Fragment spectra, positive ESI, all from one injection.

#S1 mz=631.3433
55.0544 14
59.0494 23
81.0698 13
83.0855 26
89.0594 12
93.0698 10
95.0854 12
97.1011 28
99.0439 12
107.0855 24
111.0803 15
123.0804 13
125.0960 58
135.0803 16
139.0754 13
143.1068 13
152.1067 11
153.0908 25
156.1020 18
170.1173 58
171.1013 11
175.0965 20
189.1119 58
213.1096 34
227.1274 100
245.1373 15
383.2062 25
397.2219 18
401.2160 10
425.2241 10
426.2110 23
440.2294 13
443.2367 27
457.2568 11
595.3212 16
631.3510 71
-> Mass differences fit 2 H2O to 595.3212. Tentative formulas, best first: C30H51N2O12+, score 0.55. Assuming C30H51N2O12+: fragment formulas: 595.3212 C30H47N2O10+, 457.2568 C27H37O6+, 426.2110 C21H32NO8+, 401.2160 C20H33O8+, 397.2219 C21H33O7+, 383.2062 C20H31O7+, 245.1373 C12H21O5+, 227.1274 C12H19O4+, 189.1119 C9H17O4+, 175.0965 C8H15O4+, 171.1013 C9H15O3+, 170.1173 C9H16NO2+, 156.1020 C8H14NO2+, 153.0908 C9H13O2+, 152.1067 C9H14NO+, 143.1068 C8H15O2+, 139.0754 C8H11O2+, 135.0803 C9H11O+, 125.0960 C8H13O+, 123.0804 C8H11O+, 111.0803 C7H11O+, 107.0855 C8H11+, 99.0439 C5H7O2+, 97.1011 C7H13+, 95.0854 C7H11+, 93.0698 C7H9+, 89.0594 C4H9O2+, 83.0855 C6H11+, 81.0698 C6H9+, 59.0494 C3H7O+, 55.0544 C4H7+. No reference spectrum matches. Eluted at 326 s.

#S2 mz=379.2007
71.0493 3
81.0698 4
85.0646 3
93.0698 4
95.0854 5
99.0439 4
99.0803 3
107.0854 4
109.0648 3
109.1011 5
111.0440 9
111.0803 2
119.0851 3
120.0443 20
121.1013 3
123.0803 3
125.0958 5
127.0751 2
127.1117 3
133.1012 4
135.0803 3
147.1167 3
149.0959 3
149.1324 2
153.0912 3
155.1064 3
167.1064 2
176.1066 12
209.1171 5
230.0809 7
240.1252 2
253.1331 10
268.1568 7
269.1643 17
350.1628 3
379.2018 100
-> Likely formula C23H26N2O3 ([M+H]+, ion C23H27N2O3+). Likely class: Benzene and substituted derivatives. This scan alone may not settle the call. (p = 0.75). Eluted at 330 s.
Fragment ions: 71.0493: C4H7O+; 81.0698: C6H9+; 85.0646: C5H9O+; 93.0698: C7H9+; 95.0854: C7H11+; 99.0439: C5H7O2+; 99.0803: C6H11O+; 107.0854: C8H11+; 109.0648: C7H9O+; 109.1011: C8H13+; 111.0440: C6H7O2+; 111.0803: C7H11O+; 119.0851: C9H11+; 120.0443: C7H6NO+; 121.1013: C9H13+; 123.0803: C8H11O+; 125.0958: C8H13O+; 127.0751: C7H11O2+; 127.1117: C8H15O+; 133.1012: C10H13+; 135.0803: C9H11O+; 147.1167: C11H15+; 149.0959: C10H13O+; 149.1324: C11H17+; 153.0912: C9H13O2+; 155.1064: C9H15O2+; 167.1064: C10H15O2+; 176.1066: C11H14NO+; 209.1171: C12H17O3+; 230.0809: C13H12NO3+; 240.1252: C15H16N2O+•; 253.1331: C16H17N2O+; 268.1568: C17H20N2O+•; 269.1643: C17H21N2O+; 350.1628: C21H22N2O3+•; 379.2018: C23H27N2O3+ (precursor)

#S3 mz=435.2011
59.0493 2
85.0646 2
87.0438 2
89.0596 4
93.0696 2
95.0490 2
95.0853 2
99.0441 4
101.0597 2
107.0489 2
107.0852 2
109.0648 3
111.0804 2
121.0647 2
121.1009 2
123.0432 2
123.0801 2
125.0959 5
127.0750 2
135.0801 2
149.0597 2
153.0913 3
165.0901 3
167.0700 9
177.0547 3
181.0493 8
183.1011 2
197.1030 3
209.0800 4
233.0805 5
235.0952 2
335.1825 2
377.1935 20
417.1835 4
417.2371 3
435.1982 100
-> Fragments with one fitting formula: 153.0913 C9H13O2+, 135.0801 C9H11O+, 127.0750 C7H11O2+, 125.0959 C8H13O+, 123.0801 C8H11O+, 121.1009 C9H13+, 121.0647 C8H9O+, 111.0804 C7H11O+, 109.0648 C7H9O+, 107.0852 C8H11+, 107.0489 C7H7O+, 101.0597 C5H9O2+, 99.0441 C5H7O2+, 95.0853 C7H11+, 95.0490 C6H7O+, 93.0696 C7H9+, 89.0596 C4H9O2+, 87.0438 C4H7O2+, 85.0646 C5H9O+, 59.0493 C3H7O+. Possible markers: 89.0596 (polyethylene glycol unit). Formula: undetermined. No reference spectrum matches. Eluted at 232 s.

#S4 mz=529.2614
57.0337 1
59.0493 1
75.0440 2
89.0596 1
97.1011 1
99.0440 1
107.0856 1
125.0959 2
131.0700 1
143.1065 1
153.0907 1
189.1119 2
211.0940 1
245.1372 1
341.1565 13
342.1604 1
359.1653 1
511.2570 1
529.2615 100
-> Likely formula C24H42O11 ([M+Na]+, ion C24H42NaO11+). Another ion of the same compound would help confirm this. (p = 0.71). Eluted at 277 s.
Fragment ions: 57.0337: C3H5O+; 59.0493: C3H7O+; 75.0440: C3H7O2+; 89.0596: C4H9O2+; 97.1011: C7H13+; 99.0440: C5H7O2+; 107.0856: C8H11+; 125.0959: C8H13O+; 131.0700: C6H11O3+; 143.1065: C8H15O2+; 153.0907: C9H13O2+; 189.1119: C9H17O4+; 211.0940: C9H16NaO4+; 341.1565: C15H26NaO7+; 529.2615: C24H42NaO11+ (precursor)

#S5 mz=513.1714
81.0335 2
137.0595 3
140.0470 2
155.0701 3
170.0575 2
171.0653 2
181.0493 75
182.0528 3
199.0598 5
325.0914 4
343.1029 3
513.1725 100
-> Likely formula C25H30O10 ([M+Na]+, ion C25H30NaO10+). Another ion of the same compound would help confirm this. (p = 0.82). Eluted at 190 s.
Fragment ions: 181.0493: C9H9O4+; 199.0598: C9H11O5+; 325.0914: C15H17O8+; 513.1725: C25H30NaO10+ (precursor)

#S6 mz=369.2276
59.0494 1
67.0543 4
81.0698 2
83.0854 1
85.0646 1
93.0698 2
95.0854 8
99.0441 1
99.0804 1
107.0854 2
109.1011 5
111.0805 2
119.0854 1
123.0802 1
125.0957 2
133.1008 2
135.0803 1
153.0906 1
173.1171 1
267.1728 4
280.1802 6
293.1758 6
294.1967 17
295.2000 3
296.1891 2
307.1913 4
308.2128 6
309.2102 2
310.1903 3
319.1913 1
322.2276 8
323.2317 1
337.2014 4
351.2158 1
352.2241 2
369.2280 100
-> Tentative composition C20H33O6+. This scan alone may not settle the call. Eluted at 315 s.

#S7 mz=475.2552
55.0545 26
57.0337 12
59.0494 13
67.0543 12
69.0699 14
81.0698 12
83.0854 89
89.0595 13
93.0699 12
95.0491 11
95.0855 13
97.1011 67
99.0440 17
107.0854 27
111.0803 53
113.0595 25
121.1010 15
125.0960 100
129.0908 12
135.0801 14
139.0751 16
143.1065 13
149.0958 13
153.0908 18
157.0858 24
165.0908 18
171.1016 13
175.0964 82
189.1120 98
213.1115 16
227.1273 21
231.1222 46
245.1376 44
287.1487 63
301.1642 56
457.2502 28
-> Fragments with one fitting formula: 171.1016 C9H15O3+, 157.0858 C8H13O3+, 149.0958 C10H13O+, 143.1065 C8H15O2+, 135.0801 C9H11O+, 129.0908 C7H13O2+, 125.0960 C8H13O+, 121.1010 C9H13+, 113.0595 C6H9O2+, 111.0803 C7H11O+, 107.0854 C8H11+, 99.0440 C5H7O2+, 97.1011 C7H13+, 95.0855 C7H11+, 95.0491 C6H7O+, 93.0699 C7H9+, 89.0595 C4H9O2+, 83.0854 C6H11+, 81.0698 C6H9+, 69.0699 C5H9+, 67.0543 C5H7+, 59.0494 C3H7O+, 57.0337 C3H5O+, 55.0545 C4H7+. Tentative formulas, best first: C24H35N4O6+, score 0.11. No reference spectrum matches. Eluted at 265 s.

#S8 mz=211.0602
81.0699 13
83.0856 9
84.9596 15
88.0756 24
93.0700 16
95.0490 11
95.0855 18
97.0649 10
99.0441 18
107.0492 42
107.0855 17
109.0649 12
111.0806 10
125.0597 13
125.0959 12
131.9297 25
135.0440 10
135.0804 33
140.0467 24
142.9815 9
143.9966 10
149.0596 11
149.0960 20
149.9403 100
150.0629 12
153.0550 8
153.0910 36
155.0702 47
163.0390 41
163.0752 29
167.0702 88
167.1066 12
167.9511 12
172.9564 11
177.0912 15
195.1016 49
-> Mass differences fit CO2 to 167.0702, C3H2O3 to 125.0597. Fragments with one fitting formula: 167.0702 C9H11O3+, 155.0702 C8H11O3+, 135.0804 C9H11O+, 125.0597 C7H9O2+, 109.0649 C7H9O+, 107.0855 C8H11+, 107.0492 C7H7O+, 99.0441 C5H7O2+, 97.0649 C6H9O+, 95.0490 C6H7O+, 93.0700 C7H9+, 81.0699 C6H9+. Formula: undetermined. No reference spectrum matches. Eluted at 106 s.

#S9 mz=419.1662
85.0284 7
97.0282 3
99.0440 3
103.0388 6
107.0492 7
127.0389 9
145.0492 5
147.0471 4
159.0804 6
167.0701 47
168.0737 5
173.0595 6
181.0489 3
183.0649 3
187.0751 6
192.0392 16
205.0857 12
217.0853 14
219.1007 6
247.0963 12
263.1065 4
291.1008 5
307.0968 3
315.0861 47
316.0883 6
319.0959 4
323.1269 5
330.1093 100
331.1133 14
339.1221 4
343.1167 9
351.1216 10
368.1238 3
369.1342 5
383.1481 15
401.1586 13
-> Fragments with one fitting formula: 167.0701 C9H11O3+, 127.0389 C6H7O3+, 107.0492 C7H7O+, 103.0388 C4H7O3+, 85.0284 C4H5O2+. Tentative formulas, best first: C20H28NaO8+, score 0.28. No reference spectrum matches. Eluted at 183 s.

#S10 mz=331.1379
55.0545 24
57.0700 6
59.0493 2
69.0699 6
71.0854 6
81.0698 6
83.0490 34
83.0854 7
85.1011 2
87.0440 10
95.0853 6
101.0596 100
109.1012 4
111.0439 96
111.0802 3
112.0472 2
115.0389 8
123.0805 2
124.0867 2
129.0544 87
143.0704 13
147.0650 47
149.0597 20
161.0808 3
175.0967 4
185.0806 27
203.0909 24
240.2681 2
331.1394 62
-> Tentative composition C15H23O8+. (p = 0.59). Eluted at 498 s.
Fragment ions: 55.0545: C4H7+; 57.0700: C4H9+; 69.0699: C5H9+; 71.0854: C5H11+; 81.0698: C6H9+; 83.0490: C5H7O+; 83.0854: C6H11+; 87.0440: C4H7O2+; 95.0853: C7H11+; 101.0596: C5H9O2+; 109.1012: C8H13+; 111.0439: C6H7O2+; 115.0389: C5H7O3+; 129.0544: C6H9O3+; 143.0704: C7H11O3+; 147.0650: C6H11O4+; 149.0597: C9H9O2+; 175.0967: C8H15O4+; 185.0806: C9H13O4+; 203.0909: C9H15O5+; 331.1394: C15H23O8+ (precursor)

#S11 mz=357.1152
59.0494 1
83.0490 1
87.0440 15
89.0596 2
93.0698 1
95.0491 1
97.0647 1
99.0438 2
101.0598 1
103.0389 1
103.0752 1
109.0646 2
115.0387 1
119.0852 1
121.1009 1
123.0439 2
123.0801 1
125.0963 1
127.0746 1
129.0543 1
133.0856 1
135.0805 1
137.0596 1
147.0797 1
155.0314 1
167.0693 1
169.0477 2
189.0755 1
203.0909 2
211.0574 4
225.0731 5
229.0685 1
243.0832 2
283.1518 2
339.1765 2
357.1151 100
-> Mass differences fit C5H8O4 to 225.0731, C6H10O4 to 211.0574. Fragments with one fitting formula: 137.0596 C8H9O2+, 135.0805 C9H11O+, 123.0801 C8H11O+, 123.0439 C7H7O2+, 109.0646 C7H9O+, 103.0752 C5H11O2+, 103.0389 C4H7O3+, 101.0598 C5H9O2+, 99.0438 C5H7O2+, 95.0491 C6H7O+, 89.0596 C4H9O2+, 87.0440 C4H7O2+. Tentative formulas, best first: C14H22NaO9+, score 0.26. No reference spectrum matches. Eluted at 177 s.

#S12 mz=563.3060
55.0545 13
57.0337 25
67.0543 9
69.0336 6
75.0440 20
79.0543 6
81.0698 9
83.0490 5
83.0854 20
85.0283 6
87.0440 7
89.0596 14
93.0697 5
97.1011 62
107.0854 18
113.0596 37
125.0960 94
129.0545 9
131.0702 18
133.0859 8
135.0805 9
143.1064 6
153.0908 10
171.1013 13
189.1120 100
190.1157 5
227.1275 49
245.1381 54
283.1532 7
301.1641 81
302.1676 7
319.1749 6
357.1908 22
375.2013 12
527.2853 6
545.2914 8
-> Likely formula C27H46O12 ([M+H]+, ion C27H47O12+). (p = 0.77). Eluted at 271 s.
Fragment ions: 55.0545: C4H7+; 57.0337: C3H5O+; 67.0543: C5H7+; 69.0336: C4H5O+; 75.0440: C3H7O2+; 79.0543: C6H7+; 81.0698: C6H9+; 83.0490: C5H7O+; 83.0854: C6H11+; 85.0283: C4H5O2+; 87.0440: C4H7O2+; 89.0596: C4H9O2+; 93.0697: C7H9+; 97.1011: C7H13+; 107.0854: C8H11+; 113.0596: C6H9O2+; 125.0960: C8H13O+; 129.0545: C6H9O3+; 131.0702: C6H11O3+; 133.0859: C6H13O3+; 135.0805: C9H11O+; 143.1064: C8H15O2+; 153.0908: C9H13O2+; 171.1013: C9H15O3+; 189.1120: C9H17O4+; 227.1275: C12H19O4+; 245.1381: C12H21O5+; 283.1532: C15H23O5+; 301.1641: C15H25O6+; 319.1749: C15H27O7+; 357.1908: C18H29O7+; 375.2013: C18H31O8+; 527.2853: C27H43O10+

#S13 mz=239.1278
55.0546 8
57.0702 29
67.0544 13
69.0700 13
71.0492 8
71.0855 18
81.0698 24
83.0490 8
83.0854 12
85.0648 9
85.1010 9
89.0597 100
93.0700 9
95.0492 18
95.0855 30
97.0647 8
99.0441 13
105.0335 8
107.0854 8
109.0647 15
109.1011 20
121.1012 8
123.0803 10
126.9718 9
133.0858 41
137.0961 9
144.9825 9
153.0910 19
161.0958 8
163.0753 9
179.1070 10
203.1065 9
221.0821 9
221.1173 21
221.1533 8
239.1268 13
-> Likely formula C13H18O4 ([M+H]+, ion C13H19O4+). This scan alone may not settle the call. (p = 0.87). Eluted at 9 s.
Fragment ions: 55.0546: C4H7+; 57.0702: C4H9+; 67.0544: C5H7+; 69.0700: C5H9+; 71.0492: C4H7O+; 71.0855: C5H11+; 81.0698: C6H9+; 83.0490: C5H7O+; 83.0854: C6H11+; 85.0648: C5H9O+; 85.1010: C6H13+; 89.0597: C4H9O2+; 93.0700: C7H9+; 95.0492: C6H7O+; 95.0855: C7H11+; 97.0647: C6H9O+; 99.0441: C5H7O2+; 105.0335: C7H5O+; 107.0854: C8H11+; 109.0647: C7H9O+; 109.1011: C8H13+; 121.1012: C9H13+; 123.0803: C8H11O+; 133.0858: C6H13O3+; 137.0961: C9H13O+; 153.0910: C9H13O2+; 161.0958: C11H13O+; 163.0753: C10H11O2+; 179.1070: C11H15O2+; 203.1065: C13H15O2+; 221.1173: C13H17O3+; 239.1268: C13H19O4+ (precursor)

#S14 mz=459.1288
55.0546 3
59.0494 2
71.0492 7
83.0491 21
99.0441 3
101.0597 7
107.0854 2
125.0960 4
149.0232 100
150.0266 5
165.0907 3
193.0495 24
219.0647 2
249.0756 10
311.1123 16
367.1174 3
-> Tentative composition C23H23O10+. (p = 0.80). Eluted at 274 s.
Fragment ions: 71.0492: C4H7O+; 83.0491: C5H7O+; 101.0597: C5H9O2+; 125.0960: C8H13O+; 149.0232: C8H5O3+; 193.0495: C10H9O4+; 249.0756: C13H13O5+; 311.1123: C15H19O7+

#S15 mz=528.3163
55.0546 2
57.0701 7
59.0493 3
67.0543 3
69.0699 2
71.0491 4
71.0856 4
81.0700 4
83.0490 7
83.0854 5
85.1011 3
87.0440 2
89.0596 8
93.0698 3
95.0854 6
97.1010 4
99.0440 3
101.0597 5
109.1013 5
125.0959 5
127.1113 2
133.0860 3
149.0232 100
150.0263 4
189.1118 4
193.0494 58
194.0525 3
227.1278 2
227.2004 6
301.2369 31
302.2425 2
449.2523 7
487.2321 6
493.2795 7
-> Tentative composition C27H46NO9+. (p = 0.83). Eluted at 410 s.
Fragment ions: 57.0701: C4H9+; 71.0856: C5H11+; 81.0700: C6H9+; 83.0490: C5H7O+; 83.0854: C6H11+; 89.0596: C4H9O2+; 95.0854: C7H11+; 97.1010: C7H13+; 101.0597: C5H9O2+; 109.1013: C8H13+; 125.0959: C8H13O+; 149.0232: C8H5O3+; 193.0494: C10H9O4+; 227.2004: C14H27O2+; 301.2369: C17H33O4+; 449.2523: C25H37O7+; 493.2795: C27H41O8+

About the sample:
Source given for the study: built environment
MS platform: Q Exactive
Sample metadata: setting: research building; surface location: stair_handrail; extract: 50% ethanol; method: C18 positive ESI Q Exactive Plus; material: wood surface swab
Dataset: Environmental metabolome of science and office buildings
